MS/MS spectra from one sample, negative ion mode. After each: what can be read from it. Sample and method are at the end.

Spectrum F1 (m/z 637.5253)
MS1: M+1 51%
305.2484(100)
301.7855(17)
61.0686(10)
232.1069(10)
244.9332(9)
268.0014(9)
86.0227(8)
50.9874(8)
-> Best ion formula, uncertain: C39H71O6-. The selected precursor is its M+2 isotope peak. Retention time: 2.9 min. Collision energy 40.

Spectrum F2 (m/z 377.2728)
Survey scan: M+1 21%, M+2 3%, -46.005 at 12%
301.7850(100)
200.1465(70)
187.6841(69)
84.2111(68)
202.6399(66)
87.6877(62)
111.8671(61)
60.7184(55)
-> Best ion formula, uncertain: C20H41O4S-. This ion alone may not settle the call. Much of the strong signal is not assigned to this ion. Retention time: 2.8 min. Collision energy 40.

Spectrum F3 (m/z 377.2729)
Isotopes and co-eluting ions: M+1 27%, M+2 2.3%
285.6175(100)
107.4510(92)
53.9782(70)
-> Best ion formula, uncertain: C20H41O4S-. This ion alone may not settle the call. Much of the strong signal is not assigned to this ion. Retention time: 2.7 min. Collision energy 40.

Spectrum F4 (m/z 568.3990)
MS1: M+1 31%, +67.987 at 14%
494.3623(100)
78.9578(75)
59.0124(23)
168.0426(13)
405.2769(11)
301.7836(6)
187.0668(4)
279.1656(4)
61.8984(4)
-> Ion C28H59NO8P-, likely [M+CH3COO]- of C26H56NO6P; structure open. Retention time: 2.9 min. Collision energy 40.

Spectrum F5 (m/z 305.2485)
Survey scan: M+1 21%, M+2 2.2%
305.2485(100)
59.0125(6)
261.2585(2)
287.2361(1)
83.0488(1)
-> Best ion formula, uncertain: C20H33O2-. A better scan would help confirm this. Retention time: 2.8 min. Collision energy 40.

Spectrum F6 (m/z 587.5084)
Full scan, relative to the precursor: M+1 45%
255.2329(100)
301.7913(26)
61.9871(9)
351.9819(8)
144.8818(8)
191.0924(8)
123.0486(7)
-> Best ion formula, uncertain: C35H69O6-. The selected precursor is its M+2 isotope peak. Retention time: 2.8 min. Collision energy 40.

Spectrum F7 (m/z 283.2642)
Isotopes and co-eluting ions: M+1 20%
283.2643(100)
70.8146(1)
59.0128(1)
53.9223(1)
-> Best ion formula, uncertain: C18H35O2-. A better scan would help confirm this. Retention time: 2.8 min. Collision energy 40.

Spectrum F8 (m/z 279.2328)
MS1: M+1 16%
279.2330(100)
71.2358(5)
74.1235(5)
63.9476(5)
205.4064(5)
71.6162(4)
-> Best ion formula, uncertain: C18H31O2-. A better scan would help confirm this. Retention time: 2.8 min. Collision energy 40.

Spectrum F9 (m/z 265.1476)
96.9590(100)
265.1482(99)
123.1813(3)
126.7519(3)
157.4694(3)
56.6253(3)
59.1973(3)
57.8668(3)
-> Likely Dodecyl sulfate, CCCCCCCCCCCCOS(=O)(=O)O or a close isomer (C12H26O4S, [M-H]-). Likely class: Organic sulfuric acids and derivatives. A better scan would help confirm this. Retention time: 2.9 min. Collision energy 40.
Assigned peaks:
  265.1482 = C12H25O4S- precursor
  96.9590 = HO4S-
Ranked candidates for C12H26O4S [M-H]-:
  Dodecyl sulfate, CCCCCCCCCCCCOS(=O)(=O)O: 0.73
  other: 0.27

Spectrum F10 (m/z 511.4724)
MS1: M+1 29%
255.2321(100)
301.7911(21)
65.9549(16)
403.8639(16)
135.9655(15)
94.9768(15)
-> The ion is C32H63O4-. A better scan would help confirm this. Retention time: 2.8 min. Collision energy 40.
Assigned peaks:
  255.2321 = C16H31O2-

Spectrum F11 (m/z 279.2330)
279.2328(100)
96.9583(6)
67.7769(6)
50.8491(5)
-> Best ion formula, uncertain: C18H31O2-. A better scan would help confirm this. Retention time: 2.8 min. Collision energy 40.

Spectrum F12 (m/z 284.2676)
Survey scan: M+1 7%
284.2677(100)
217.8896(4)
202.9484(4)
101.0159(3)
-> Best ion formula, uncertain: C18H35O2-. The selected precursor is its M+1 isotope peak. Retention time: 2.8 min. Collision energy 40.

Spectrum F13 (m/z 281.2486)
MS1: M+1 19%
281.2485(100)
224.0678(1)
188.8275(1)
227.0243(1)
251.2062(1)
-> Best ion formula, uncertain: C18H33O2-. A better scan would help confirm this. Retention time: 2.8 min. Collision energy 40.

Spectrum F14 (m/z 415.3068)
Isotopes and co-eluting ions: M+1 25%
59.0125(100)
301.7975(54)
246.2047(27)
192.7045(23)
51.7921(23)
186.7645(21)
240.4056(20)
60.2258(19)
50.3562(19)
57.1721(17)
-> Best ion formula, uncertain: C23H43O6-. A better scan would help confirm this. Much of the strong signal is not assigned to this ion. Retention time: 2.7 min. Collision energy 40.

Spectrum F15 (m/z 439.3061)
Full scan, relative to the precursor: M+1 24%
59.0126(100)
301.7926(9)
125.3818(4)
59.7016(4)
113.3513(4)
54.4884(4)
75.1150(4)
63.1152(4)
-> Best ion formula, uncertain: C23H44NaO6-. This ion alone may not settle the call. Retention time: 2.8 min. Collision energy 40.

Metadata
Organism: Homo sapiens
MS platform: Thermo Q Exactive HF hybrid Orbitrap
Preparation in this study: Cells washed in PBS, scraped, extracted in ice-cold methanol with internal lipid standards; HILIC metabolomics and lipidomics on Q Exactive HF, positive and negative mode separately, full MS-ddMS2.
Strain: A549
Treatment: mock infection (DMEM only)
Time: 4 days
Material: A549 cells
Study: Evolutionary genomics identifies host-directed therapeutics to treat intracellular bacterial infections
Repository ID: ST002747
